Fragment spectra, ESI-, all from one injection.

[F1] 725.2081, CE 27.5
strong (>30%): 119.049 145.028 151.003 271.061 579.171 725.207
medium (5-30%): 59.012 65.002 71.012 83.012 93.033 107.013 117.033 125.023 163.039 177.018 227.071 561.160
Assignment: C36H37O16-; most likely C36H38O16 as [M-H]-. No structure assigned.

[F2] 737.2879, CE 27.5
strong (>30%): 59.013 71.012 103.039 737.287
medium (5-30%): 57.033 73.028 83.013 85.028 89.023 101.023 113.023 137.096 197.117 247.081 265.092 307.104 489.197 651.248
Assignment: Candidate ion formulas, none certain: C33H45N4O15-, score 0.17.

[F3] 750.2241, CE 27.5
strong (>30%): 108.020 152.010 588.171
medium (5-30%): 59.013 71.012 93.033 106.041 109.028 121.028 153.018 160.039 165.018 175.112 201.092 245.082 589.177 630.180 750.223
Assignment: Losses from the precursor: C6H10O5 to 588.171. Small ions: 108.020 C4H2N3O-, 106.041 C5H4N3-.

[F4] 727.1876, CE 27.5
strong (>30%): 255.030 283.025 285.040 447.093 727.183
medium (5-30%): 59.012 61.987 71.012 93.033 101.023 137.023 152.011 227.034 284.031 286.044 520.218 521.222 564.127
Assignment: C35H35O17-; most likely C35H36O17 as [M-H]-. No structure assigned.
Annotated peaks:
  727.183 C35H35O17- (precursor)
  564.127 C29H24O12-•
  447.093 C21H19O11-
  285.040 C15H9O6-
  227.034 C13H7O4-

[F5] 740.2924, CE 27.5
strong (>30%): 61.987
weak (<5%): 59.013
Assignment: Tentative composition C38H46NO14-.

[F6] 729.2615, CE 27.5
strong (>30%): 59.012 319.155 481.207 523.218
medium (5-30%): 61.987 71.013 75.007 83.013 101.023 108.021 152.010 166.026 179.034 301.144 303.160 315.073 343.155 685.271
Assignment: Small ions: 166.026 C6H4N3O3-, 108.021 C4H2N3O-.

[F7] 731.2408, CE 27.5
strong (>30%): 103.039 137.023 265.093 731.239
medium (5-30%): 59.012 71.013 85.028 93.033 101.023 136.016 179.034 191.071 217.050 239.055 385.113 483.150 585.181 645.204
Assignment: Ion formula C32H43O19-; adduct and structure open.

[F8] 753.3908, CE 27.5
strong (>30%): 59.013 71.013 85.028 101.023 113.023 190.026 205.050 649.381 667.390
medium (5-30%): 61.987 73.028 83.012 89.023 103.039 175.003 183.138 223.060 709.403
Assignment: Losses from the precursor: CO2 to 709.403, C3H2O3 to 667.390.

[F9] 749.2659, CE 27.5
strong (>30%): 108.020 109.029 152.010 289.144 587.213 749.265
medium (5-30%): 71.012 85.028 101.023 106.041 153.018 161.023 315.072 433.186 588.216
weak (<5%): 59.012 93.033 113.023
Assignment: Small ions: 108.020 C4H2N3O-, 106.041 C5H4N3-.

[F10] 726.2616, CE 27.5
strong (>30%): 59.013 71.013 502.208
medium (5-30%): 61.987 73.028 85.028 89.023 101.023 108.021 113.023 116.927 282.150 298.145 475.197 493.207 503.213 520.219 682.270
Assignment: Small ions: 108.021 C4H2N3O-.

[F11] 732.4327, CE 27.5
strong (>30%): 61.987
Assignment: Tentative composition C40H62NO11-.

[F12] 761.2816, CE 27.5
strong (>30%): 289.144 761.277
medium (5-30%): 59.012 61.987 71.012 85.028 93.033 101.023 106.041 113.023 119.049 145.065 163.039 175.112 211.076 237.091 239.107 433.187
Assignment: Small ions: 106.041 C5H4N3-.

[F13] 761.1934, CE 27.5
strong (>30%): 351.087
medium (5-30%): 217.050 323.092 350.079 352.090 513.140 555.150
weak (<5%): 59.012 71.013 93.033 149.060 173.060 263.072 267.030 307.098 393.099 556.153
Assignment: Tentative composition C35H37O19-.
Annotated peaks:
  555.150 C28H27O12-
  513.140 C26H25O11-
  351.087 C20H15O6-
  350.079 C20H14O6-•
  323.092 C19H15O5-
  217.050 C12H9O4-
  173.060 C11H9O2-

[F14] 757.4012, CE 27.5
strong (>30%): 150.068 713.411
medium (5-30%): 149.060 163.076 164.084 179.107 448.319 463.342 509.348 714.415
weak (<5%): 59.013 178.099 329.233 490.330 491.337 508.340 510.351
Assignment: Tentative composition C38H61O15-.
Annotated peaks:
  713.411 C37H61O13- (loss of CO2)
  509.348 C29H49O7-
  463.342 C28H47O5-
  329.233 C18H33O5-

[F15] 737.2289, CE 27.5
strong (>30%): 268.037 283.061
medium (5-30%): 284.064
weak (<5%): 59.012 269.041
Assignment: C34H41O18-; most likely C34H42O18 as [M-H]-. No structure assigned.
Candidates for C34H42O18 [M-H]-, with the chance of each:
  COc1ccc(-c2cc(=O)c3c(O)cc(OC4OC(COC5OC(C)C(O)C(O)C5O)C(O)C(O)C4OC4OC(C)C(O)C(O)C4O)cc3o2)cc1: 0.20
  COc1cc(O)c2c(=O)cc(-c3ccc(OC4OC(COC5OC(C)C(O)C(O)C5O)C(O)C(O)C4OC4OC(C)C(O)C(O)C4O)cc3)oc2c1: 0.10
  COc1cc(O)c2c(=O)cc(-c3ccc(OC4OC(COC5OC(O)C(O)C(O)C5C)C(O)C(O)C4OC4OC(C)C(O)C(O)C4O)cc3)oc2c1: 0.03
  other: 0.67
Annotated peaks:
  283.061 C16H11O5-
  268.037 C15H8O5-•

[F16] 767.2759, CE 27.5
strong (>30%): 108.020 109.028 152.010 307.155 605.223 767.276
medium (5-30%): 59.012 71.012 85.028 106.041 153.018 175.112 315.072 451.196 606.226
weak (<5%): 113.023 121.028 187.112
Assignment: Losses from the precursor: C6H10O5 to 605.223. Small ions: 108.020 C4H2N3O-, 106.041 C5H4N3-.

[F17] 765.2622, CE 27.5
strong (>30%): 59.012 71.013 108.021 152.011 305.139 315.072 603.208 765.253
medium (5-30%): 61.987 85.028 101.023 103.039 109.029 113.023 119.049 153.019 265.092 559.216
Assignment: Small ions: 108.021 C4H2N3O-.

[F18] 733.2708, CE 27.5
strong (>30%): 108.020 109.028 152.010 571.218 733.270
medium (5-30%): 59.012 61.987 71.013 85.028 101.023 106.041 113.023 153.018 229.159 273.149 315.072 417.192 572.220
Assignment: Losses from the precursor: C6H10O5 to 571.218. Small ions: 108.020 C4H2N3O-, 106.041 C5H4N3-.

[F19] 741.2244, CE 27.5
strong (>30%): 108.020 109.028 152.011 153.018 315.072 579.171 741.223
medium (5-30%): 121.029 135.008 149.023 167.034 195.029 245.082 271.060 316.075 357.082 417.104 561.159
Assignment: Losses from the precursor: C6H10O5 to 579.171. Small ions: 108.020 C4H2N3O-. Candidate ion formulas, none certain: C27H42N4O18P-, score 0.18.

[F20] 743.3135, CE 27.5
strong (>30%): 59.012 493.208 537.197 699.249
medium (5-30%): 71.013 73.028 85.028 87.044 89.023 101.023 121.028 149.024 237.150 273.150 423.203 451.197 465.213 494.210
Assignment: No confident match or formula.

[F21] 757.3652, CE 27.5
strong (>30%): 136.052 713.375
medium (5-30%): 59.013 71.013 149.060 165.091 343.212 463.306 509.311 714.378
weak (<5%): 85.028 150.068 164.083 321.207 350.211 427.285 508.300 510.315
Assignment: Tentative composition C37H57O16-.

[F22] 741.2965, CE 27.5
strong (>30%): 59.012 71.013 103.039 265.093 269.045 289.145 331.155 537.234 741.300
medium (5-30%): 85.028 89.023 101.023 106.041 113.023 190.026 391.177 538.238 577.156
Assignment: Small ions: 106.041 C5H4N3-.

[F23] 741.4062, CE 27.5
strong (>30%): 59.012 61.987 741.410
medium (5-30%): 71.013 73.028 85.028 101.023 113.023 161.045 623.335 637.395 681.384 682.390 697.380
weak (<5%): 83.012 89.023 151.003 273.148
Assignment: Tentative composition C38H61O14-. This spectrum alone may not be enough to confirm it.

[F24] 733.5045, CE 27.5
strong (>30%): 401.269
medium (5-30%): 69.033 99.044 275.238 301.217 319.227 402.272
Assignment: Tentative composition C46H69O7-.
Annotated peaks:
  401.269 C25H37O4-
  319.227 C20H31O3-
  301.217 C20H29O2-
  275.238 C19H31O-

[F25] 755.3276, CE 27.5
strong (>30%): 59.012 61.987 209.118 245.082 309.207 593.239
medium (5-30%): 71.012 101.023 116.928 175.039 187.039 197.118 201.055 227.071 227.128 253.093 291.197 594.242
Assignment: Tentative composition C40H51O14-.
Annotated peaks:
  593.239 C33H37O10-
  309.207 C18H29O4-
  291.197 C18H27O3-
  253.093 C9H17O8-
  245.082 C14H13O4-
  227.128 C12H19O4-
  227.071 C14H11O3-
  209.118 C12H17O3-
  201.055 C12H9O3-
  197.118 C11H17O3-

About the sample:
Source given for the study: Citrus trifoliata
Instrument: Q Exactive
Study: Reference metabolome of Citrus trifoliata, several tissues, redundant spectra removed
